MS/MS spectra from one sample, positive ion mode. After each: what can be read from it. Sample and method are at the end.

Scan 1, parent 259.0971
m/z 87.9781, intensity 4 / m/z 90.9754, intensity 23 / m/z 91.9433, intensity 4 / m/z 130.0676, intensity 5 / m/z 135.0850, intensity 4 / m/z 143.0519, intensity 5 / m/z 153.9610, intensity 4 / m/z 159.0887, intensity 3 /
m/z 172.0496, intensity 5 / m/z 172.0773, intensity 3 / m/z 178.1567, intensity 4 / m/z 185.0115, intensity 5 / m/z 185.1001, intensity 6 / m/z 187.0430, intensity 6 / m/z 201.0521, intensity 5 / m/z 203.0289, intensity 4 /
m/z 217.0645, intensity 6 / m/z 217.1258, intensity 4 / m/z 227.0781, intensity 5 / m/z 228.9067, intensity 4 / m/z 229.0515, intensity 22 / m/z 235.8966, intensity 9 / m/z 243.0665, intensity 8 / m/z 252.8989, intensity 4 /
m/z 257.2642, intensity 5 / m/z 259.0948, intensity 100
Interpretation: Ion formula probably C15H15O4+. RT 13.2 min.

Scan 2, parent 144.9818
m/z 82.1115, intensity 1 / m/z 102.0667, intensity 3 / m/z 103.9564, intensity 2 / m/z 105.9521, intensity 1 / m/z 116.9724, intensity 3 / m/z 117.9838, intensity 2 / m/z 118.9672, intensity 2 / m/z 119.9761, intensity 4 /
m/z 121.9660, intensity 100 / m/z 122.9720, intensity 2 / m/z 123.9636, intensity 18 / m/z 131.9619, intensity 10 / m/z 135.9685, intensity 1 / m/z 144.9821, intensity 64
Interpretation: Likely inorganic or metal-containing ion. Confidence 0.80. RT 13.2 min.

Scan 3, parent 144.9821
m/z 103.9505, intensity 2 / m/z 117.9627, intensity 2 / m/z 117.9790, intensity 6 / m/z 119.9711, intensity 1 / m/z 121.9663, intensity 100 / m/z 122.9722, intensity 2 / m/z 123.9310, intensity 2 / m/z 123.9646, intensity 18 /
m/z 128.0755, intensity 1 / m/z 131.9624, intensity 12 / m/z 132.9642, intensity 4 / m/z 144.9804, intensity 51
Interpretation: Likely inorganic or metal-containing ion. Confidence 0.80. RT 13.2 min.

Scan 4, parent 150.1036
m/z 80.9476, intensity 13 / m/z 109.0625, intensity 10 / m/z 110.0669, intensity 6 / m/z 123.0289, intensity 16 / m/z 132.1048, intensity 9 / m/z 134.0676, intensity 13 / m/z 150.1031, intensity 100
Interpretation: Ion formula C8H12N3+; adduct and structure open. This scan alone may not settle the call. RT 13.2 min.

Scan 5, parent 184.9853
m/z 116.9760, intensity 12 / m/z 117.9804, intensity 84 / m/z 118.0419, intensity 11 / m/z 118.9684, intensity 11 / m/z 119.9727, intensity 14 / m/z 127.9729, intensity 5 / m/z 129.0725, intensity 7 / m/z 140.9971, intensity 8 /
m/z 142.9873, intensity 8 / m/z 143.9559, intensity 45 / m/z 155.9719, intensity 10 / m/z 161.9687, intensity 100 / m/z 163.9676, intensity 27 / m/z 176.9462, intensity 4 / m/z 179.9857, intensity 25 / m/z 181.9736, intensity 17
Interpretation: Likely inorganic or metal-containing ion. Confidence 0.80. RT 13.2 min.

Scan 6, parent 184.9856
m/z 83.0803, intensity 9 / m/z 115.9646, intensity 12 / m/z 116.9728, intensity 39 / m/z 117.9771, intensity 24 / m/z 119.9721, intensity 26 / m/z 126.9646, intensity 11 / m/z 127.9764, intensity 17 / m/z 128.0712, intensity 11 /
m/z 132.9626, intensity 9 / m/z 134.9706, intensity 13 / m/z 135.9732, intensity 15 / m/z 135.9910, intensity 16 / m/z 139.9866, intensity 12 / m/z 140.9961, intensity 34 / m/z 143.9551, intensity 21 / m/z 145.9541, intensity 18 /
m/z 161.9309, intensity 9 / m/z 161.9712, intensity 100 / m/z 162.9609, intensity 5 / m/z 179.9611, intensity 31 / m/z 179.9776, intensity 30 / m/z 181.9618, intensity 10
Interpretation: Likely inorganic or metal-containing ion. This scan alone may not settle the call. Confidence 0.78. RT 13.3 min.

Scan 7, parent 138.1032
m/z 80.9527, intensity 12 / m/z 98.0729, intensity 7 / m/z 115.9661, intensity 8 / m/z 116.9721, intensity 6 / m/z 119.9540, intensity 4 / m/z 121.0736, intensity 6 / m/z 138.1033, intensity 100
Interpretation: Ion formula probably C7H12N3+. This scan alone may not settle the call. RT 13.3 min.

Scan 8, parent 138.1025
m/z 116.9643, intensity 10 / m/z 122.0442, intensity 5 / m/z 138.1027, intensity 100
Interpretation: Ion formula probably C7H12N3+. This scan alone may not settle the call. RT 13.4 min.

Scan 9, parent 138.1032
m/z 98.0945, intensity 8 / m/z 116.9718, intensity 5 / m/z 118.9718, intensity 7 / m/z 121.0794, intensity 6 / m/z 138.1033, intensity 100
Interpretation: Ion formula probably C7H12N3+. This scan alone may not settle the call. RT 13.4 min.

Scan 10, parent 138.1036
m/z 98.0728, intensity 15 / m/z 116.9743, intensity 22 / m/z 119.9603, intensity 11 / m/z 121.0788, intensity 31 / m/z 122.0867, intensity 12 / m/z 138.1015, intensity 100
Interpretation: Ion formula C7H12N3+; adduct and structure open. This scan alone may not settle the call. RT 13.4 min.

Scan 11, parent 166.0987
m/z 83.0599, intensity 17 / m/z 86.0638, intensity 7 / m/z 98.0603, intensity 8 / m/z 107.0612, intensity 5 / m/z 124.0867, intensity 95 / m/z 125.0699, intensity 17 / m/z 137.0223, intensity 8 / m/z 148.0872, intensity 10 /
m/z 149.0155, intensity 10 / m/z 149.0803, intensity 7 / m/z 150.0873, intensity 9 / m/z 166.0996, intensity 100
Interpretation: Ranked ion formulas (unconfirmed): C8H12N3O+ (65% of fragment height). If right, neutral C8H11N3O, [M+H]+. Under C8H12N3O+: assigned ions: 148.0872 C8H10N3+, 125.0699 C6H9N2O+, 124.0867 C6H10N3+, 107.0612 C6H7N2+, 98.0603 C5H8NO+, 83.0599 C4H7N2+. Mass differences fit H2O to 148.0872. RT 13.4 min.

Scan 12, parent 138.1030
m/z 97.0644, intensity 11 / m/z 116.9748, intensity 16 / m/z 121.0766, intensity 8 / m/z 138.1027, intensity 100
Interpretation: Ion C7H12N3+, likely [M+H]+ of C7H11N3; structure open. Confidence 0.92. RT 13.4 min.
Candidates for C7H11N3 [M+H]+, with the chance of each: 15% 3-methyl-4-propan-2-ylidene-1H-pyrazol-5-imine, CC1=NNC(=N)C1=C(C)C | 4% 4,5,6,7-tetrahydro-1H-indazol-5-amine, NC1CCc2[nH]ncc2C1 | 4% 3-prop-2-enyl-4H-pyrimidin-2-amine, C=CCN1CC=CN=C1N | 3% 4-iminocyclohexene-1-carboximidamide, N=C1CC=C(C(=N)N)CC1 | 74% something else
Fragment ions: 121.0766 C7H9N2+ (loss of NH3) | 138.1027 C7H12N3+ precursor

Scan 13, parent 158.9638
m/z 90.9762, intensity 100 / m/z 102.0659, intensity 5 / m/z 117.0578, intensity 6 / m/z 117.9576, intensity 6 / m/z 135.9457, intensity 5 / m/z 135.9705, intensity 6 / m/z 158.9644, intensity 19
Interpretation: Likely inorganic or metal-containing ion. Confidence 0.80. RT 13.4 min.

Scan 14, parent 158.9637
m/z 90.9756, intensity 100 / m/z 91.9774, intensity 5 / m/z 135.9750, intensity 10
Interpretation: Probably not a sample metabolite as such: salt cluster ion, C2H2O4Na3+. This scan alone may not settle the call. Confidence 0.94. RT 13.5 min.

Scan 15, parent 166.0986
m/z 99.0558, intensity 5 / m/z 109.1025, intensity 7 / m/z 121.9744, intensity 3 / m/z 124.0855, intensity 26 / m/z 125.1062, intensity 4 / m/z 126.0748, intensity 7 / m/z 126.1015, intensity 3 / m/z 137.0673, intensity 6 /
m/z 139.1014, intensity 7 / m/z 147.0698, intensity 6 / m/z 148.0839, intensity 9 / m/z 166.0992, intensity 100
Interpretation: Low-mass fragments fit 109.1025 C8H13+, 99.0558 C4H7N2O+. RT 13.5 min.

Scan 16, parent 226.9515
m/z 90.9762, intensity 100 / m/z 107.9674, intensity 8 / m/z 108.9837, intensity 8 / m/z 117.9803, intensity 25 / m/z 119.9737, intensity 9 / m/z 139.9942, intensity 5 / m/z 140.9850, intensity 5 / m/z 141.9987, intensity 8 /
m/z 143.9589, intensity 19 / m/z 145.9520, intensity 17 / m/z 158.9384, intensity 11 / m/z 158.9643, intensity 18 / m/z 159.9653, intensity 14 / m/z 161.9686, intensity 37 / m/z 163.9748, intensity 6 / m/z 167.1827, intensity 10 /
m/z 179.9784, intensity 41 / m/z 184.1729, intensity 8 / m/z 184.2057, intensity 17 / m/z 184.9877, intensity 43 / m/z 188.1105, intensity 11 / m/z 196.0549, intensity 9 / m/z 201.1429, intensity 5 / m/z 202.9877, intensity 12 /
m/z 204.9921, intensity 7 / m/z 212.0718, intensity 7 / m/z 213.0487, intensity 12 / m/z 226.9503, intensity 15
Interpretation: Likely inorganic or metal-containing ion. Confidence 0.80. RT 13.7 min.

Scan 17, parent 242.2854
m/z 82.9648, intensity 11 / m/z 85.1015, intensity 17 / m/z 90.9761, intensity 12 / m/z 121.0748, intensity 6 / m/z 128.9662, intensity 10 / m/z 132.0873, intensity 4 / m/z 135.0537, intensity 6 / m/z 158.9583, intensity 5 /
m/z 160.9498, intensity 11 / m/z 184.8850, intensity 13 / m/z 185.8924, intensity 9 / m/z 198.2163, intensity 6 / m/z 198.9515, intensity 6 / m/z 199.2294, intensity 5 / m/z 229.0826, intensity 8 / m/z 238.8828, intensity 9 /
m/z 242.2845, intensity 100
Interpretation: Ion formula C16H36N+; adduct and structure open. This scan alone may not settle the call. RT 13.7 min.

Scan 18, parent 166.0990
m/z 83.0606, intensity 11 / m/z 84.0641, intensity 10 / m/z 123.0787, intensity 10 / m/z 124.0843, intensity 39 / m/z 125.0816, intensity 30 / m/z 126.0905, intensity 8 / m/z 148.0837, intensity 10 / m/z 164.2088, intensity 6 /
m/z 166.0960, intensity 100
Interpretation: Ion formula probably C8H12N3O+. This scan alone may not settle the call. RT 13.7 min.

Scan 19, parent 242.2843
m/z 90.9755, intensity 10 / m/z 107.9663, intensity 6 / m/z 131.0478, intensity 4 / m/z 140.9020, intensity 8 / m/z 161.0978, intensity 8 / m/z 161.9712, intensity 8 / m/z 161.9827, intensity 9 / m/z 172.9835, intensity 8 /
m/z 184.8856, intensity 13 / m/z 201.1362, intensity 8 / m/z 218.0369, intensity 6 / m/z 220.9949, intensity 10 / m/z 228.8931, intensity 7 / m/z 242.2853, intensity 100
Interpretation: Ion formula probably C16H36N+. RT 13.7 min.

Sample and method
Sample origin: Citrus sinensis
Acquired on: maXis 4G
Preparation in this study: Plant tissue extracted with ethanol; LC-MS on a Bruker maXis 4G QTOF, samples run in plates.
Material: Budwood
Hlb disease rating: 3.5
Strain: Hamlin
Genotype: rootstock: Swingle
Health: Sick
Dataset: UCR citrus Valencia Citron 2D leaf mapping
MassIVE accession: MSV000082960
